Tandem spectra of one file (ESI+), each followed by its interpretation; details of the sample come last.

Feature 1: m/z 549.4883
HIGH (> 30 %) | 549.4874 [precursor] 210.1846
MID (10–30 %) | 95.0857 [C7H11+] 81.0699 [C6H9+] 109.1008 [C8H13+] 211.1891
LOW (≤ 10 %) | 547.5192 83.0854 [C6H11+] 227.2125 135.1165 [C10H15+] 121.1013 [C9H13+] 69.0699 [C5H9+] 85.1006 [C6H13+] 71.0854 [C5H11+] 93.0701 [C7H9+] 107.0849 [C8H11+] 79.0543 [C6H7+] 123.1170 [C9H15+] 97.1007 [C7H13+]
Best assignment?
Ion formula probably C35H65O4+. (p = 0.75). Elutes at 1176 s.

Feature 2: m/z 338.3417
HIGH (> 30 %) | 338.3406 [precursor]
MID (10–30 %) | 321.3145 [C22H41O+ loss of NH3] 83.0852 [C6H11+] 97.1009 [C7H13+]
LOW (≤ 10 %) | 95.0856 [C7H11+] 252.1124 303.3051 [C22H39+ loss of H2O + NH3] 81.0697 [C6H9+] 69.0697 [C5H9+] 114.0908 [C6H12NO+] 109.1016 [C8H13+] 100.0757 [C5H10NO+] 111.1167 [C8H15+] 97.0644 [C6H9O+] 121.1009 [C9H13+] 135.1167 [C10H15+] 107.0855 [C8H11+] 111.0801 [C7H11O+] 93.0694 [C7H9+] 322.3182 86.0600 [C4H8NO+] 149.1318 [C11H17+]
Identity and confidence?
Likely formula C22H43NO ([M+H]+, ion C22H44NO+). Likely class: Fatty Acyls. (p = 0.96). Elutes at 1156 s.

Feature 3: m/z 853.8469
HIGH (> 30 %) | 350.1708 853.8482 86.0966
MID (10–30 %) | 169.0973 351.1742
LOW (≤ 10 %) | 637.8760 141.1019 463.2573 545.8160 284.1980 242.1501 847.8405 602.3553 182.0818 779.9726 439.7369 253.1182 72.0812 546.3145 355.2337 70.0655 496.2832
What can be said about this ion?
Fragments with one fitting formula: 169.0973 C8H13N2O2+, 141.1019 C7H13N2O+, 86.0966 C5H12N+, 72.0812 C4H10N+, 70.0655 C4H8N+. Often a marker: 86.0966 (leucine or isoleucine immonium); isomers are possible. No formula scored well. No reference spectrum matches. Elutes at 1152 s.

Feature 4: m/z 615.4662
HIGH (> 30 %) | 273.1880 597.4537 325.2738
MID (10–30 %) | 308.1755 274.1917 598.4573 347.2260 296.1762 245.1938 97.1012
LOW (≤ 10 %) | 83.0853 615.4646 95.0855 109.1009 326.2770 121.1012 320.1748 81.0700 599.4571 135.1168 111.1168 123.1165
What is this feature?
Fragments with one fitting formula: 121.1012 C9H13+, 109.1009 C8H13+, 97.1012 C7H13+, 95.0855 C7H11+, 83.0853 C6H11+, 81.0700 C6H9+. No formula scored well. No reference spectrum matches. Elutes at 1166 s.

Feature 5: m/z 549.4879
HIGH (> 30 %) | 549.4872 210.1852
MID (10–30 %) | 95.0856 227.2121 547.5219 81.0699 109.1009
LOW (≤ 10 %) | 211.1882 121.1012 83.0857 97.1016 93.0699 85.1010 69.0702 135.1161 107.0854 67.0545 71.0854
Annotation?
Ion formula probably C35H65O4+. Elutes at 1174 s.

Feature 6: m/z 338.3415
HIGH (> 30 %) | 338.3414 [precursor]
MID (10–30 %) | 252.1131 321.3147 [C22H41O+ loss of NH3] 83.0855 [C6H11+] 97.1012 [C7H13+]
LOW (≤ 10 %) | 95.0855 [C7H11+] 81.0699 [C6H9+] 69.0706 [C5H9+] 100.0758 [C5H10NO+] 303.3049 [C22H39+ loss of H2O + NH3] 135.1164 [C10H15+] 121.1011 [C9H13+] 107.0855 [C8H11+] 109.1011 [C8H13+] 111.0802 [C7H11O+] 97.0648 [C6H9O+] 111.1167 [C8H15+] 93.0699 [C7H9+] 114.0915 [C6H12NO+] 253.1184 128.1068 [C7H14NO+] 322.3172
Annotation?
The ion is C22H44NO+. Likely class: Fatty Acyls. (p = 1.00). Elutes at 1158 s.

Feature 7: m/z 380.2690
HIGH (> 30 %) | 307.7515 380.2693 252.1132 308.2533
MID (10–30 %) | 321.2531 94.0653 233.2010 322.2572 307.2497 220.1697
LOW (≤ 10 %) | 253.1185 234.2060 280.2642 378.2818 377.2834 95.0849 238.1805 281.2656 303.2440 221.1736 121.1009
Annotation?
Fragments with one fitting formula: 95.0849 C7H11+, 94.0653 C6H8N+. No formula scored well. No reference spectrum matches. Elutes at 1166 s.

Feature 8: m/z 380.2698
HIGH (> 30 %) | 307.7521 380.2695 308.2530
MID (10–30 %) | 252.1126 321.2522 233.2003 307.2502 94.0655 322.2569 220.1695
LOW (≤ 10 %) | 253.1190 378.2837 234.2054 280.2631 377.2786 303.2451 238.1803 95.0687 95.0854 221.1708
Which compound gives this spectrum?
Fragments with one fitting formula: 95.0854 C7H11+, 94.0655 C6H8N+. No formula scored well. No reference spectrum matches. Elutes at 1164 s.

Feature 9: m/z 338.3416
HIGH (> 30 %) | 338.3413 [precursor]
MID (10–30 %) | 83.0852 [C6H11+] 321.3150 [C22H41O+ loss of NH3] 97.1012 [C7H13+] 252.1128 95.0856 [C7H11+]
LOW (≤ 10 %) | 81.0696 [C6H9+] 100.0758 [C5H10NO+] 93.0697 [C7H9+] 121.1010 [C9H13+] 303.3051 [C22H39+ loss of H2O + NH3] 69.0698 [C5H9+] 97.0648 [C6H9O+] 111.0807 [C7H11O+] 114.0910 [C6H12NO+] 109.1013 [C8H13+] 135.1163 [C10H15+] 107.0862 [C8H11+] 111.1169 [C8H15+] 85.1010 [C6H13+] 86.0601 [C4H8NO+] 253.1193
What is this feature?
Likely formula C22H43NO ([M+H]+, ion C22H44NO+). Likely class: Fatty Acyls. (p = 0.94). Elutes at 1157 s.

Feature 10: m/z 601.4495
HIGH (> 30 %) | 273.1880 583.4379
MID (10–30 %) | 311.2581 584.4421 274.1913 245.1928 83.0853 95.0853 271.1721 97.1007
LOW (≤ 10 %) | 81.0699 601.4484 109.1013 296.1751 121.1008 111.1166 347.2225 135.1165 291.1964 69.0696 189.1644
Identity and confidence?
Losses from the precursor: H2O to 583.4379. Fragments with one fitting formula: 121.1008 C9H13+, 111.1166 C8H15+, 109.1013 C8H13+, 97.1007 C7H13+, 95.0853 C7H11+, 83.0853 C6H11+, 81.0699 C6H9+. No formula scored well. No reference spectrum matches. Elutes at 1146 s.

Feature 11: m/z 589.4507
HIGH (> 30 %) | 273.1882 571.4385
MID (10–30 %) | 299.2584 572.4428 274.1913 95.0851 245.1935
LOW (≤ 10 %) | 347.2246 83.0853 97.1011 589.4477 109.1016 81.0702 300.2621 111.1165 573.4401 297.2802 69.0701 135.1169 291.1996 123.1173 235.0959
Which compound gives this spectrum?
Fragments with one fitting formula: 109.1016 C8H13+, 97.1011 C7H13+, 95.0851 C7H11+, 83.0853 C6H11+, 81.0702 C6H9+. No formula scored well. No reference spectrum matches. Elutes at 1160 s.

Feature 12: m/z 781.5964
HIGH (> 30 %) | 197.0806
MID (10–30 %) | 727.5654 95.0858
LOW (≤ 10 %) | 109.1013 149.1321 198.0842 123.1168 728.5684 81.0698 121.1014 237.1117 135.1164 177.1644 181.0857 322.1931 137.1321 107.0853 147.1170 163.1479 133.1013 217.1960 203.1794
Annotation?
Losses from the precursor: 3 H2O to 727.5654. Fragments with one fitting formula: 149.1321 C11H17+, 135.1164 C10H15+, 123.1168 C9H15+, 121.1014 C9H13+, 109.1013 C8H13+, 95.0858 C7H11+, 81.0698 C6H9+. No formula scored well. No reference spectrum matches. Elutes at 1164 s.

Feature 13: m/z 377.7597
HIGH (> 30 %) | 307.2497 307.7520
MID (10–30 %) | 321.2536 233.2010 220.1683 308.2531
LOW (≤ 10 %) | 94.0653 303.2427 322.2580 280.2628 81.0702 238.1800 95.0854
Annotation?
Fragments with one fitting formula: 94.0653 C6H8N+, 81.0702 C6H9+. No formula scored well. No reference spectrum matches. Elutes at 1154 s.

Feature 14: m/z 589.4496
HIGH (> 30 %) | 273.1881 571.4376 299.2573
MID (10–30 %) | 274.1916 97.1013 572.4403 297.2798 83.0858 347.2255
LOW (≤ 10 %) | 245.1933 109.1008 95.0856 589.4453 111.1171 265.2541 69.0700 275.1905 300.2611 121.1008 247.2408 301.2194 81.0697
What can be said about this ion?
Fragments with one fitting formula: 121.1008 C9H13+, 111.1171 C8H15+, 109.1008 C8H13+, 97.1013 C7H13+, 95.0856 C7H11+, 83.0858 C6H11+, 69.0700 C5H9+. Tentative formulas, best first: C33H65O6S+ (score 0.21, explains 77%). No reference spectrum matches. Elutes at 1157 s.

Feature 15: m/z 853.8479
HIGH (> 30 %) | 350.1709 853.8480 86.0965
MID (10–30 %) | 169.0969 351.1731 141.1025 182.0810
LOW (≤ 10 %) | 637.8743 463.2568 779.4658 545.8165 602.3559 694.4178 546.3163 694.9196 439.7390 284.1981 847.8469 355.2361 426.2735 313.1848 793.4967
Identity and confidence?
Fragments with one fitting formula: 169.0969 C8H13N2O2+, 141.1025 C7H13N2O+, 86.0965 C5H12N+. Often a marker: 86.0965 (leucine or isoleucine immonium); isomers are possible. No formula scored well. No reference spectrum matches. Elutes at 1151 s.

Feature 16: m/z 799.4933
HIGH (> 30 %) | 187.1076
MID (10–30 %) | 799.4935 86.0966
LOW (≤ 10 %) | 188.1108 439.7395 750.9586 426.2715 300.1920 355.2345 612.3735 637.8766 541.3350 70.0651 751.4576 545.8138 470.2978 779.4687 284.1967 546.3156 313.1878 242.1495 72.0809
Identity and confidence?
Fragments with one fitting formula: 86.0966 C5H12N+, 70.0651 C4H8N+. Often a marker: 86.0966 (leucine or isoleucine immonium); isomers are possible. No formula scored well. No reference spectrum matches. Elutes at 1167 s.

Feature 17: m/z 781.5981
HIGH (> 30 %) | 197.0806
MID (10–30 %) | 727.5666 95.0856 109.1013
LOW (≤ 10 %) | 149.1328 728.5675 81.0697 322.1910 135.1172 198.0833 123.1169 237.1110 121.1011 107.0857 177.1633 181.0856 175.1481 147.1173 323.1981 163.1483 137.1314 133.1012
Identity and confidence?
Losses from the precursor: 3 H2O to 727.5666. Fragments with one fitting formula: 149.1328 C11H17+, 135.1172 C10H15+, 123.1169 C9H15+, 121.1011 C9H13+, 109.1013 C8H13+, 107.0857 C8H11+, 95.0856 C7H11+, 81.0697 C6H9+. No formula scored well. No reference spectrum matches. Elutes at 1163 s.

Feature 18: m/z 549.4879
HIGH (> 30 %) | 549.4880 [precursor]
MID (10–30 %) | 95.0856 [C7H11+] 81.0703 [C6H9+] 83.0855 [C6H11+]
LOW (≤ 10 %) | 109.1013 [C8H13+] 121.1000 97.1015 [C7H13+] 93.0700 [C7H9+] 69.0699 [C5H9+] 135.1174 [C10H15+] 79.0540 [C6H7+] 107.0858 [C8H11+]
Annotation?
Likely formula C35H66O5 ([M+H-H2O]+, ion C35H65O4+). Likely class: Glycerolipids. (p = 0.90). Elutes at 1145 s.

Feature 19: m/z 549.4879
HIGH (> 30 %) | 549.4877 [precursor] 210.1853
MID (10–30 %) | 95.0855 [C7H11+] 81.0705 [C6H9+] 83.0857 [C6H11+] 121.1015 [C9H13+]
LOW (≤ 10 %) | 109.1008 [C8H13+] 93.0694 [C7H9+] 97.1024 211.1889 227.2107 85.1014 [C6H13+] 135.1160 [C10H15+]
What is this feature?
Ion formula probably C35H65O4+. (p = 0.75). Elutes at 1177 s.

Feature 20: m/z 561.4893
HIGH (> 30 %) | 561.4884 [precursor]
MID (10–30 %) | 95.0857 [C7H11+] 135.1166 [C10H15+] 83.0859 [C6H11+] 121.1003 [C9H13+]
LOW (≤ 10 %) | 109.1020 [C8H13+] 81.0699 [C6H9+] 107.0858 [C8H11+] 93.0703 [C7H9+] 69.0704 [C5H9+] 97.1013 [C7H13+]
Best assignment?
Ion formula probably C36H65O4+. Elutes at 1162 s.

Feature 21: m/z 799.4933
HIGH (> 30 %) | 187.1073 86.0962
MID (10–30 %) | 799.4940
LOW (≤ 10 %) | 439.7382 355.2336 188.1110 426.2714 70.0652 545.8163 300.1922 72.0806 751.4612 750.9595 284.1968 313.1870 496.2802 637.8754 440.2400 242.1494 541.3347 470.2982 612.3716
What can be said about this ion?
Fragments with one fitting formula: 86.0962 C5H12N+, 72.0806 C4H10N+, 70.0652 C4H8N+. Often a marker: 86.0962 (leucine or isoleucine immonium); isomers are possible. No formula scored well. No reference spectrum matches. Elutes at 1170 s.

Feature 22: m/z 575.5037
HIGH (> 30 %) | 575.5023 [precursor]
MID (10–30 %) | 95.0857 [C7H11+] 81.0699 [C6H9+] 83.0855 [C6H11+] 97.1010 [C7H13+] 109.1018 [C8H13+] 135.1168 [C10H15+]
LOW (≤ 10 %) | 121.1015 [C9H13+] 93.0698 [C7H9+] 69.0703 [C5H9+] 149.1321 [C11H17+] 107.0856 [C8H11+]
What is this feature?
Likely formula C37H68O5 ([M+H-H2O]+, ion C37H67O4+). (p = 0.73). Elutes at 1162 s.

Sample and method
Organism: Pseudoalteromonas
Acquired on: impact II
Preparation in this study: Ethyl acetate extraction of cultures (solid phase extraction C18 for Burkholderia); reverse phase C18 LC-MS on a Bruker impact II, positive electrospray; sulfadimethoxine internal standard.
This injection: extract: dried (lyophilized) material; material: bacterial culture from coral isolate
